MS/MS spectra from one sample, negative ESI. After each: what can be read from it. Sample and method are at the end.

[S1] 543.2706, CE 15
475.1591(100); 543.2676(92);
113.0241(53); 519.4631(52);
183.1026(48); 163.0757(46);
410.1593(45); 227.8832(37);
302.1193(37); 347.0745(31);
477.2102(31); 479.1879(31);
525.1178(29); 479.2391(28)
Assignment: Unknown. Retention time: 6.1 min.

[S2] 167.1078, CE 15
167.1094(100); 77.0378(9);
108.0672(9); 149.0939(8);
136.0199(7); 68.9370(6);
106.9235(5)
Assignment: Ion C10H15O2-, likely [M-H]- of C10H16O2; structure open. Retention time: 6.2 min.

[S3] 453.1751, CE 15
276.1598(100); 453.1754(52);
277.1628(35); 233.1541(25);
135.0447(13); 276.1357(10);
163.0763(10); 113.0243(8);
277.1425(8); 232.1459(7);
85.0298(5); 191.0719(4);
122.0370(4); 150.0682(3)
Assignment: Likely metal adduct ion. Retention time: 6.1 min.

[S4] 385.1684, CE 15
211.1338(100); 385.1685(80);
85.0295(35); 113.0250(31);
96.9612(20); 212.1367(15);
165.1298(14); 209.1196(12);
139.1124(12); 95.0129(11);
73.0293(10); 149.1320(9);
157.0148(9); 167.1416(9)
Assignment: Ion C19H29O6S-, likely [M-H]- of C19H30O6S; structure open. A better scan would help confirm this. Retention time: 6.4 min.
Chance of each structure for C19H30O6S [M-H]-: CC12CCC(OS(=O)(=O)O)CC1=CCC1C2CCC2(C)C(O)C(O)CC12 (0.09); CC12CCC3C(CCC4C(O)C(OS(=O)(=O)O)CCC43C)C1CCC2=O (0.07); 11-beta-Hydroxyandrosterone-3-sulfate, CC12CC(O)C3C(CCC4CC(OS(=O)(=O)O)CCC43C)C1CCC2=O (0.07); CC12CCC(O)CC1=CC(O)C1C2CCC2(C)C(OS(=O)(=O)O)CCC12 (0.03); none of these (0.74)
Peak assignments: 73.0293: C3H5O2-; 85.0295: C4H5O2-; 95.0129: C5H3O2-; 96.9612: HO4S-; 113.0250: C5H5O3-; 139.1124: C9H15O-; 157.0148: C6H5O5-; 165.1298: C11H17O-; 209.1196: C12H17O3-; 211.1338: C12H19O3-; 385.1685: C19H29O6S- (precursor)

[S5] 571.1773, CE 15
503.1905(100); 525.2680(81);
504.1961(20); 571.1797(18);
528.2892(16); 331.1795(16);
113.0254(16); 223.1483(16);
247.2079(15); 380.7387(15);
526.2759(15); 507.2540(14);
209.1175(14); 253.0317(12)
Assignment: Not annotated. Retention time: 6.1 min.

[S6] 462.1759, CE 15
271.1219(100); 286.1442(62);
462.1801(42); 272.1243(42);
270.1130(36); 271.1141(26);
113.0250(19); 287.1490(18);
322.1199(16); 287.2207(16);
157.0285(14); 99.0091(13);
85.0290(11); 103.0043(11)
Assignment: Ion C23H28NO9-, likely [M-H]- of C23H29NO9; structure open. Retention time: 6.3 min.
Chance of each structure for C23H29NO9 [M-H]-: CN1CCC23c4c5ccc(O)c4OC2C(OC2OC(C(=O)O)C(O)C(O)C2O)CCC3C1C5 (0.20); CN1CCC23c4c5ccc(OC6OC(C(=O)O)C(O)C(O)C6O)c4OC2CCC(O)C3C1C5 (0.04); none of these (0.76)
Peak assignments: 85.0290: C4H5O2-; 99.0091: C4H3O3-; 103.0043: C3H3O4-; 113.0250: C5H5O3-; 270.1130: C16H16NO3-; 271.1141: C20H15O-; 286.1442: C17H20NO3-; 462.1801: C23H28NO9- (precursor)

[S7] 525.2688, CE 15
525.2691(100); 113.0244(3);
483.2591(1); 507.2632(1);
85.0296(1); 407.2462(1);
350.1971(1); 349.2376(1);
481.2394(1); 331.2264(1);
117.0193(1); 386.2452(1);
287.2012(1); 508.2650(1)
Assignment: Ion C27H41O10-, likely [M-H]- of C27H42O10; structure open. Retention time: 6.3 min.
Peak assignments: 85.0296: C4H5O2-; 113.0244: C5H5O3-; 117.0193: C4H5O4-; 287.2012: C19H27O2-; 331.2264: C21H31O3-; 349.2376: C21H33O4-; 407.2462: C23H35O6-; 483.2591: C25H39O9- (loss of C2H2O); 507.2632: C27H39O9- (loss of H2O); 525.2691: C27H41O10- (precursor)

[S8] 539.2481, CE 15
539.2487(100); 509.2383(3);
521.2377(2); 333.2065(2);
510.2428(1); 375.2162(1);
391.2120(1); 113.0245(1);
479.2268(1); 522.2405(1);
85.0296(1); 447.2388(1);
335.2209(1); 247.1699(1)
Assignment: Mass differences fit H2O to 521.2377, CH2O to 509.2383, C2H4O2 to 479.2268. Formula candidates: C22H39N2O13-, score 0.21. Retention time: 6.2 min.

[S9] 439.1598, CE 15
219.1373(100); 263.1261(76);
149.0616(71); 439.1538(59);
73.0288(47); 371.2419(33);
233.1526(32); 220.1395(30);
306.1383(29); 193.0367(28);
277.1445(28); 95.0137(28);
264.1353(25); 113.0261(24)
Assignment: Mass differences fit C6H8O6 to 263.1261. Retention time: 6.1 min.

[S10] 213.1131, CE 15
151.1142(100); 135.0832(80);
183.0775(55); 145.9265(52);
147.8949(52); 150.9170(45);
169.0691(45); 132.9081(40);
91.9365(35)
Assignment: Tentative composition C11H17O4-. Much of the strong signal is not assigned to this ion. Retention time: 6.4 min.

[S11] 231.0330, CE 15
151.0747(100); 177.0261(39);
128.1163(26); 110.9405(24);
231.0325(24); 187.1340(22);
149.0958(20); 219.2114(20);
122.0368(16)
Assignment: Tentative composition C9H11O5S-. This ion alone may not settle the call. Much of the strong signal is not assigned to this ion. Retention time: 6.3 min.

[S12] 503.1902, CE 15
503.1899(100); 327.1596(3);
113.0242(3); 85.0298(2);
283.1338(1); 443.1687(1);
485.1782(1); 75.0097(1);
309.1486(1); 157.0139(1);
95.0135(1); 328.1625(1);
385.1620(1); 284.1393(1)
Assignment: Tentative composition C26H31O10-. Retention time: 6.1 min.
Peak assignments: 75.0097: C2H3O3-; 85.0298: C4H5O2-; 95.0135: C5H3O2-; 113.0242: C5H5O3-; 157.0139: C6H5O5-; 283.1338: C18H19O3-; 309.1486: C20H21O3-; 327.1596: C20H23O4-; 443.1687: C24H27O8- (loss of C2H4O2); 485.1782: C26H29O9- (loss of H2O); 503.1899: C26H31O10- (precursor)

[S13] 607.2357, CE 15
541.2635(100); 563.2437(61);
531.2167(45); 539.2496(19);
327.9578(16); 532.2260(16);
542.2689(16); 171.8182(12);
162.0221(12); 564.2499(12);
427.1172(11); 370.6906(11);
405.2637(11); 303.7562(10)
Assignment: Mass differences fit CO2 to 563.2437. Retention time: 6.3 min.

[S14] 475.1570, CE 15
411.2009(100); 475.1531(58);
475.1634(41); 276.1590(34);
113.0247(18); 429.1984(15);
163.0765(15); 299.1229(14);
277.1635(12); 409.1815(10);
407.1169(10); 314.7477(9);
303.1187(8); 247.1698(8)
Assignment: Tentative composition C22H28NaO10-. This ion alone may not settle the call. Retention time: 6.1 min.

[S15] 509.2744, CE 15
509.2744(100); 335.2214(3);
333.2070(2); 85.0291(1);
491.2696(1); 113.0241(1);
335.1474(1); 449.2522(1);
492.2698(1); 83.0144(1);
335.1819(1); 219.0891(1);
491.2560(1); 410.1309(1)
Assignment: Tentative composition C27H41O9-. Retention time: 6.3 min.
Peak assignments: 83.0144: C4H3O2-; 85.0291: C4H5O2-; 113.0241: C5H5O3-; 219.0891: C9H15O6-; 333.2070: C20H29O4-; 335.1474: C18H23O6-; 335.2214: C20H31O4-; 449.2522: C25H37O7- (loss of C2H4O2); 491.2696: C27H39O8- (loss of H2O); 509.2744: C27H41O9- (precursor)

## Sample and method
Instrument: Waters SYNAPT G2-S
